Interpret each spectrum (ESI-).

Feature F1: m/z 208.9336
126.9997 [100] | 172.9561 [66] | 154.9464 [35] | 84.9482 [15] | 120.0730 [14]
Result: Tentative composition C7H4Cl3O-. A better scan would help confirm this. Some main peaks are unassigned, so the spectrum may be mixed. Retention time: 299 s. CE 30.

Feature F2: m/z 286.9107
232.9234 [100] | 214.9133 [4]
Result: Likely inorganic or metal-containing ion. A better scan would help confirm this. (p = 0.77). Retention time: 310 s. CE 30.

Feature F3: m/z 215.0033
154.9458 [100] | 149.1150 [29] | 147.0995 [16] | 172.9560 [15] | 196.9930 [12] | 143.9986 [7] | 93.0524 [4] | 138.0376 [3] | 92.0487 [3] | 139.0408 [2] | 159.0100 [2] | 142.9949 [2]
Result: Formula candidates: C10H9Cl2O-, score 0.12. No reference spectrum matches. The spectrum may be mixed. Retention time: 305 s. CE 30.

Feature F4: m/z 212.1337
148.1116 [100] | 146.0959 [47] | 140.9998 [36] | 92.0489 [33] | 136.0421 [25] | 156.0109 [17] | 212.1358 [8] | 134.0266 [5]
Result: No formula scored well. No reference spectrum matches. The spectrum may be mixed. Retention time: 308 s. CE 30.

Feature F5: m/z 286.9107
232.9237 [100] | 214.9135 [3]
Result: Likely inorganic or metal-containing ion. A better scan would help confirm this. (p = 0.78). Retention time: 312 s. CE 30.

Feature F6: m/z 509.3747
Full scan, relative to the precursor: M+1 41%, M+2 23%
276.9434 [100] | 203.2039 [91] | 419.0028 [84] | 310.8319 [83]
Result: Tentative composition C31H54ClO3-. This ion alone may not settle the call. Some main peaks are unassigned, so the spectrum may be mixed. Retention time: 329 s. CE 30.

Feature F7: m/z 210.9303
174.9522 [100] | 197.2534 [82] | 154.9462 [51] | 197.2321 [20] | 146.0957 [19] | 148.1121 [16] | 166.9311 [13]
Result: Likely inorganic or metal-containing ion. A better scan would help confirm this. (p = 0.76). Retention time: 320 s. CE 30.

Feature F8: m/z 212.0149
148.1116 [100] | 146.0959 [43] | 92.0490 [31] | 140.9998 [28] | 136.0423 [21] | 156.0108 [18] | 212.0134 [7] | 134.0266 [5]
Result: No formula scored well. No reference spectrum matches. The spectrum may be mixed. Retention time: 321 s. CE 30.

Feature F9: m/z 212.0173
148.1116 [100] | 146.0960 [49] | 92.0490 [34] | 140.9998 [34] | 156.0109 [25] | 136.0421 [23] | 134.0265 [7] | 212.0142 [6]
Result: No formula scored well. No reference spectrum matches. The spectrum may be mixed. Retention time: 317 s. CE 30.

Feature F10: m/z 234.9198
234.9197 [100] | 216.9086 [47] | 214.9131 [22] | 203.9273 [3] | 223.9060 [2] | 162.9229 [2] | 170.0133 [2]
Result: Likely inorganic or metal-containing ion. (p = 0.65). Retention time: 315 s. CE 30.

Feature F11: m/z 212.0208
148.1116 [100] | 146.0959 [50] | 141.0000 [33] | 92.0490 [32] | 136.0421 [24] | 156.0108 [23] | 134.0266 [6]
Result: No formula scored well. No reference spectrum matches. The spectrum may be mixed. Retention time: 294 s. CE 30.

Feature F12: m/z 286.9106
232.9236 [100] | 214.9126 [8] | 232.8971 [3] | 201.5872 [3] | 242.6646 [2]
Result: Likely inorganic or metal-containing ion. A better scan would help confirm this. (p = 0.78). Retention time: 301 s. CE 30.

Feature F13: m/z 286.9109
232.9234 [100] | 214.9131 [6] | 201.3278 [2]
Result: Likely inorganic or metal-containing ion. (p = 0.80). Retention time: 296 s. CE 30.

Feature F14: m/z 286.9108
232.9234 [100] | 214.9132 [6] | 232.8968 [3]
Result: Likely metal adduct ion. (p = 0.62). Retention time: 315 s. CE 30.

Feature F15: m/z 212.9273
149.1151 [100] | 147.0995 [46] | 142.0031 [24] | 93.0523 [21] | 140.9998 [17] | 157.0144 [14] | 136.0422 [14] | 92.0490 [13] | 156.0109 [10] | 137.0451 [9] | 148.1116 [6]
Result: No formula scored well. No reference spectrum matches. The spectrum may be mixed. Retention time: 322 s. CE 30.

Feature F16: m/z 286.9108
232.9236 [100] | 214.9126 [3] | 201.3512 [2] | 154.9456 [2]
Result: Likely inorganic or metal-containing ion. A better scan would help confirm this. (p = 0.76). Retention time: 324 s. CE 30.

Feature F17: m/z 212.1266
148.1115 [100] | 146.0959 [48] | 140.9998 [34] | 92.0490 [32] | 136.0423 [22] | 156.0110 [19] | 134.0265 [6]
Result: No formula scored well. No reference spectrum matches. The spectrum may be mixed. Retention time: 317 s. CE 30.

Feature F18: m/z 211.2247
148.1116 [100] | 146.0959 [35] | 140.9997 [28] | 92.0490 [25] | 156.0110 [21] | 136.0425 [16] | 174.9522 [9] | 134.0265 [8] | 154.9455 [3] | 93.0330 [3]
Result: No formula scored well. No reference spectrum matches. The spectrum may be mixed. Retention time: 288 s. CE 30.

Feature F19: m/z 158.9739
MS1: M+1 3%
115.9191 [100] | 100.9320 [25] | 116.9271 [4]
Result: Likely inorganic or metal-containing ion. (p = 0.80). Retention time: 323 s. CE 30.

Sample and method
Organism: Homo sapiens
Instrument: Thermo Q Exactive Plus Orbitrap
Time: time point 2
Method: CSH, negative mode
Material: jejunum lumen supernatant
Run details: factor: Time point 2
Data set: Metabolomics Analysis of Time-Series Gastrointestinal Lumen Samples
